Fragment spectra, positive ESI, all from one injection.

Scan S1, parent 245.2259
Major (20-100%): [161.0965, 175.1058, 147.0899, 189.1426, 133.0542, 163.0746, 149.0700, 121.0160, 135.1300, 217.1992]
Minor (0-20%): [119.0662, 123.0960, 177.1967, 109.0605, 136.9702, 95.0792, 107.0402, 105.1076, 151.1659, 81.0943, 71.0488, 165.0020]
Composition C18H29+; not identified further. This scan alone may not settle the call. Much of the strong signal is not assigned to this ion. It comes off at 764 s.

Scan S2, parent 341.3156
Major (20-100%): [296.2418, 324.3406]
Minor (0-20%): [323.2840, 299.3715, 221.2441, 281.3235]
Best ion formula, uncertain: C20H41N2O2+. Much of the strong signal is not assigned to this ion. It comes off at 789 s.

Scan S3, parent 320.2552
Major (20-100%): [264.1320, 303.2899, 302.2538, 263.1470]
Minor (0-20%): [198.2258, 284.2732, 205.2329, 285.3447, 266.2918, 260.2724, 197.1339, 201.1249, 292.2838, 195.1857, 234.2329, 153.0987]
Composition C18H35NNaO2+; not identified further. Another ion of the same compound would help confirm this. Much of the strong signal is not assigned to this ion. It comes off at 795 s.

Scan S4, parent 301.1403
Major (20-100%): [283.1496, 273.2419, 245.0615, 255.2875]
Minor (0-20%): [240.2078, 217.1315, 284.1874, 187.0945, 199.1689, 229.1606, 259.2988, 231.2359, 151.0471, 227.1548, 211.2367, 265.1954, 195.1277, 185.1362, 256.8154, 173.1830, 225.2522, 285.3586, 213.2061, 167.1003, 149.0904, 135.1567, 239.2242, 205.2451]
Best ion formula, uncertain: C16H22NaO4+. This scan alone may not settle the call. Much of the strong signal is not assigned to this ion. It comes off at 806 s.

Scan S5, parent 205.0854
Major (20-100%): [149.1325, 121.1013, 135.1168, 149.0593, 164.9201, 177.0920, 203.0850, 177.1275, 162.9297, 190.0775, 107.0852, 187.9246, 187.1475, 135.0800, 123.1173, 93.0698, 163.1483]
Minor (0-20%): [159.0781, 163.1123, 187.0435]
Composition C12H13O3+; not identified further. This scan alone may not settle the call. It comes off at 806 s.

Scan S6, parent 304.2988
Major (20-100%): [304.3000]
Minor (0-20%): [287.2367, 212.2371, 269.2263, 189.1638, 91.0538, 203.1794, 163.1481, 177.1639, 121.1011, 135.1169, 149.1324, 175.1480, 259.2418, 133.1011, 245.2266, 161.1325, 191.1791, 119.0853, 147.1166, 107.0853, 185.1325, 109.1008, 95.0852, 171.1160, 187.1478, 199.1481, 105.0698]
Peaks explained: 212.2371 C14H30N+, 203.1794 C15H23+, 189.1638 C14H21+, 91.0538 C7H7+. Composition C21H38N+; not identified further. It comes off at 812 s.

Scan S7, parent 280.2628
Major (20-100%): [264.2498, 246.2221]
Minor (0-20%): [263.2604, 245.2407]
Best ion formula, uncertain: C18H34NO+. Much of the strong signal is not assigned to this ion. It comes off at 825 s.

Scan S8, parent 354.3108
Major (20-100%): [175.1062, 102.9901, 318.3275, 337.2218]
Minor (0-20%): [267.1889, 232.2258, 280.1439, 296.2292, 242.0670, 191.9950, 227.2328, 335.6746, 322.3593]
Reads as siloxane background ion. This scan alone may not settle the call. It comes off at 840 s.

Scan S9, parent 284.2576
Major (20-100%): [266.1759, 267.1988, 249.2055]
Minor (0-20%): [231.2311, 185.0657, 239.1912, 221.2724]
Best ion formula, uncertain: C17H34NO2+. Much of the strong signal is not assigned to this ion. It comes off at 845 s.

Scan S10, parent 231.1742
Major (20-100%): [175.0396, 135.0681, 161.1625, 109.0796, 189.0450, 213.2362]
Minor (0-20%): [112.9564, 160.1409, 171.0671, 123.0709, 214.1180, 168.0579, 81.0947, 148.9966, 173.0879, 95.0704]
Composition C16H23O+; not identified further. This scan alone may not settle the call. Much of the strong signal is not assigned to this ion. It comes off at 847 s.

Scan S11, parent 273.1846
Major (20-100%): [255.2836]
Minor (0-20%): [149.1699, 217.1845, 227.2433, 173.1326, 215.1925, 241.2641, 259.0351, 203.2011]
Best ion formula, uncertain: C18H25O2+. Another ion of the same compound would help confirm this. Much of the strong signal is not assigned to this ion. It comes off at 852 s.

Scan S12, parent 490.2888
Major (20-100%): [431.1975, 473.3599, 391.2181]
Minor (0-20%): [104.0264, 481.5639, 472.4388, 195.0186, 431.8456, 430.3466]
Composition C22H46NNaO7P+; not identified further. This scan alone may not settle the call. Much of the strong signal is not assigned to this ion. It comes off at 854 s.

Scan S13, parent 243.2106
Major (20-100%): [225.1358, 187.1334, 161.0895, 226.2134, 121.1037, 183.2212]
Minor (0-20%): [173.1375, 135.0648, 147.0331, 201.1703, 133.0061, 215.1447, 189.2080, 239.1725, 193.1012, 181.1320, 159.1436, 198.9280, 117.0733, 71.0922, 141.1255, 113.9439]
Composition C18H27+; not identified further. This scan alone may not settle the call. Much of the strong signal is not assigned to this ion. It comes off at 856 s.

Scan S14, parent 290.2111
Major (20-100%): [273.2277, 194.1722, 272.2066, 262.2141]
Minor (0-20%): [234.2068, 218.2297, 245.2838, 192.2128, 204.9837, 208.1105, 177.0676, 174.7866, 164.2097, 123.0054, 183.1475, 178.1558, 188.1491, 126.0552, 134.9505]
Composition C18H28NO2+; not identified further. This scan alone may not settle the call. Much of the strong signal is not assigned to this ion. It comes off at 864 s.

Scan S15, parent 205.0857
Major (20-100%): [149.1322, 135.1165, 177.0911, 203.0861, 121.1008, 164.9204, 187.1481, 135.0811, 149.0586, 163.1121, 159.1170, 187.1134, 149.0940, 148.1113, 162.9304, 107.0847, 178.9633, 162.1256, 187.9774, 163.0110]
Composition C12H13O3+; not identified further. This scan alone may not settle the call. It comes off at 866 s.

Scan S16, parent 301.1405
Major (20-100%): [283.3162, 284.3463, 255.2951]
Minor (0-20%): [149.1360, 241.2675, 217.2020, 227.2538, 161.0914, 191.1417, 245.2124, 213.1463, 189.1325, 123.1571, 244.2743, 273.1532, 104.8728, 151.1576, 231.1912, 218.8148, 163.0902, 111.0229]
Best ion formula, uncertain: C16H22NaO4+. Much of the strong signal is not assigned to this ion. It comes off at 869 s.

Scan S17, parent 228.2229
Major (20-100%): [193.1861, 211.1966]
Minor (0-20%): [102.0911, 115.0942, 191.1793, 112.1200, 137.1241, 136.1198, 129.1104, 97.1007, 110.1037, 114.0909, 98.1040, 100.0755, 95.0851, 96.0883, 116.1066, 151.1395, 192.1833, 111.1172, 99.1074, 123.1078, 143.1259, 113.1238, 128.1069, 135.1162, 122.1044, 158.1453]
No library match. No confident formula. Losses from the precursor: NH3 to 211.1966, H2O + NH3 to 193.1861. It comes off at 869 s.

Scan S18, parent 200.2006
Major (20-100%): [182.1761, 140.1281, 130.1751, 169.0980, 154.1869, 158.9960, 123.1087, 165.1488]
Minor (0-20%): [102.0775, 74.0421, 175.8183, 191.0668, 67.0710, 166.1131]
Best ion formula, uncertain: C12H26NO+. Much of the strong signal is not assigned to this ion. It comes off at 874 s.

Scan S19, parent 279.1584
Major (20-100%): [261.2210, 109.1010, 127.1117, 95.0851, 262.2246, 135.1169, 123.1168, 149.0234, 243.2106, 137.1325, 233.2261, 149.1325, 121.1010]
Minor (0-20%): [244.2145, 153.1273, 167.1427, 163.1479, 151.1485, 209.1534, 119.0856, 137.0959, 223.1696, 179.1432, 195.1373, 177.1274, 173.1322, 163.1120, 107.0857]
Fragment formulas: 149.0234 C8H5O3+, 135.1169 C10H15+, 127.1117 C8H15O+, 123.1168 C9H15+, 109.1010 C8H13+, 95.0851 C7H11+. Likely formula C16H22O4 ([M+H]+, ion C16H23O4+). It comes off at 876 s.
Candidates for C16H22O4 [M+H]+, with the chance of each: 8% Dibutyl phthalate, CCCCOC(=O)c1ccccc1C(=O)OCCCC; 4% Diisobutyl phthalate, CC(C)COC(=O)c1ccccc1C(=O)OCC(C)C; 88% other

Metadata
Source: Homo sapiens
Mass spectrometer: LTQ Orbitrap Velos
Time: 3 hours
Material: Calu-3 2B4 cells
Treatment: icMERS-CoV infection
Method: lipidomics, positive mode
Data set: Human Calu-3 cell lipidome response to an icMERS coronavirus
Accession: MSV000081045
